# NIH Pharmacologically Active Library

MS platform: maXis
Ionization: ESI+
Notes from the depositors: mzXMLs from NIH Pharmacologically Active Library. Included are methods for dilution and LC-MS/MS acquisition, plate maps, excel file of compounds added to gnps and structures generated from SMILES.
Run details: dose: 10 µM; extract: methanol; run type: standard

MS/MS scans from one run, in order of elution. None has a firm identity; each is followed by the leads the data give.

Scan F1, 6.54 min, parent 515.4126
(69.960, 108); (104.997, 168); (115.021, 625) "C5H7OS+"; (116.018, 128); (119.015, 142) "C4H7O2S+"; (133.032, 153) "C5H9O2S+"; (143.016, 1000) "C6H7O2S+"; (144.019, 250); (145.008, 209); (161.026, 153) "C6H9O3S+"
Best ion formula, uncertain: C30H59O4S+.

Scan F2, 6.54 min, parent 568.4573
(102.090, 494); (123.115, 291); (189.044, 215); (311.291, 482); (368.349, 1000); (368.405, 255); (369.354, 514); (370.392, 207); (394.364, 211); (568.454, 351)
Best ion formula, uncertain: C33H62NO6+. A better scan would help confirm this.

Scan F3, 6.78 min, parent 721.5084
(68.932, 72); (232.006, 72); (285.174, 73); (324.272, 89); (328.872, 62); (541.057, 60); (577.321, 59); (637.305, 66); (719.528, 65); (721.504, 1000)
Best ion formula, uncertain: C44H70N2O4P+. Another ion of the same compound would help confirm this.

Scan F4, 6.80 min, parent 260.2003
(117.067, 89); (126.143, 89); (145.164, 91); (188.107, 89) "C12H14NO+"; (212.109, 83); (229.144, 89); (230.153, 131) "C15H20NO+"; (244.168, 1000) "C16H22NO+"; (245.176, 475); (260.200, 900) "precursor"
Best ion formula, uncertain: C17H26NO+.

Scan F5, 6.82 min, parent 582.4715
(102.092, 322) "C5H12NO+"; (115.040, 97) "C5H7O3+"; (123.118, 196) "C9H15+"; (128.108, 116) "C7H14NO+"; (311.292, 509) "C20H39O2+"; (312.296, 278); (368.349, 1000) "C23H46NO2+"; (369.354, 362); (370.355, 105); (582.468, 124) "precursor"
Best ion formula, uncertain: C34H64NO6+. A better scan would help confirm this.

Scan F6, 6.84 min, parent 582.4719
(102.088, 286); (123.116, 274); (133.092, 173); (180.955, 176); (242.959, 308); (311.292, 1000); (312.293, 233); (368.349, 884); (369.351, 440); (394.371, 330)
Best ion formula, uncertain: C34H64NO6+. A better scan would help confirm this.

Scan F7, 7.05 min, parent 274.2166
(174.090, 46) "C11H12NO+"; (216.140, 42) "C14H18NO+"; (230.153, 88) "C15H20NO+"; (242.154, 72); (244.167, 202) "C16H22NO+"; (245.174, 52); (249.134, 43); (258.184, 1000) "C17H24NO+"; (259.190, 431); (274.215, 868) "precursor"
Ion C18H28NO+, likely [M+H]+ of C18H27NO; structure open.
Candidates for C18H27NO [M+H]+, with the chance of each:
0.28 5,7-ditert-butyl-2-propan-2-yl-1,3-benzoxazole, CC(C)c1nc2cc(C(C)(C)C)cc(C(C)(C)C)c2o1
0.13 CC(C)(C)c1cc(C2=NCCC2)cc(C(C)(C)C)c1O (in silico)
0.03 4,7-ditert-butyl-5-propan-2-ylfuro[2,3-c]pyridine, CC(C)c1nc(C(C)(C)C)c2occc2c1C(C)(C)C
0.56 none of these

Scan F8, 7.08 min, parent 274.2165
(171.107, 82); (217.145, 214); (230.152, 73) "C15H20NO+"; (242.150, 101); (244.170, 149) "C16H22NO+"; (245.170, 89); (258.184, 1000) "C17H24NO+"; (259.192, 369); (260.200, 161) "C17H26NO+"; (274.216, 931) "precursor"
Best ion formula, uncertain: C18H28NO+.

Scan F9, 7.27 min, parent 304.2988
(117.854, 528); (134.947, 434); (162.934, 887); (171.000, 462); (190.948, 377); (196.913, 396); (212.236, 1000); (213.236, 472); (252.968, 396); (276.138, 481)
[M]+ of C21H38N; a weak lead is Benzododecinium, CCCCCCCCCCCC[N+](C)(C)Cc1ccccc1 or something close to it. Much of the strong signal is not assigned to this ion.

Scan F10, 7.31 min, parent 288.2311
(202.118, 104); (217.145, 100); (230.159, 117); (231.160, 104); (232.163, 138); (258.182, 187) "C17H24NO+"; (272.200, 924) "C18H26NO+"; (273.207, 651); (274.210, 167); (288.229, 1000) "precursor"
Best ion formula, uncertain: C19H30NO+. A better scan would help confirm this.

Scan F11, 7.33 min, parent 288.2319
(174.091, 78) "C11H12NO+"; (230.155, 109) "C15H20NO+"; (232.169, 111) "C15H22NO+"; (256.165, 61); (258.183, 162) "C17H24NO+"; (259.189, 53); (272.200, 1000) "C18H26NO+"; (273.206, 434); (274.213, 68) "C18H28NO+"; (288.231, 739) "precursor"
Ion C19H30NO+, likely [M+H]+ of C19H29NO; structure open.
Candidates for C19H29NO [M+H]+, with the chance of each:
0.09 CC(C)(C)c1cc(C(C)(C)C)c2oc(C(C)(C)C)nc2c1 (in silico)
0.04 CC(C)(C)c1cc2c(c(C(C)(C)C)n1)OCC21CCCC1
0.87 none of these

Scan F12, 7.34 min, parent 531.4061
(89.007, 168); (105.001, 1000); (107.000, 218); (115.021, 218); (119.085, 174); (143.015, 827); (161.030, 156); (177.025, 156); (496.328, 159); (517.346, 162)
Best ion formula, uncertain: C30H59O5S+.

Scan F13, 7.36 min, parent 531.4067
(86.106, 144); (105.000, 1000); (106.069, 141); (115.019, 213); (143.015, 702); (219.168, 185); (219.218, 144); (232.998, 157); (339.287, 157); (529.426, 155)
Best ion formula, uncertain: C30H59O5S+.

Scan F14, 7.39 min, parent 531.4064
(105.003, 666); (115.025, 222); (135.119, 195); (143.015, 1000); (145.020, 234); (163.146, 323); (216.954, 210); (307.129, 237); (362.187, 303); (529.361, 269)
Best ion formula, uncertain: C30H59O5S+. A better scan would help confirm this. Much of the strong signal is not assigned to this ion.

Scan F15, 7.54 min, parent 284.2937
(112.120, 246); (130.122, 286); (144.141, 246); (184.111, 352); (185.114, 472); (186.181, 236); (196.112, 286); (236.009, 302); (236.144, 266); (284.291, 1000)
Best ion formula, uncertain: C18H38NO+. A better scan would help confirm this. Much of the strong signal is not assigned to this ion.
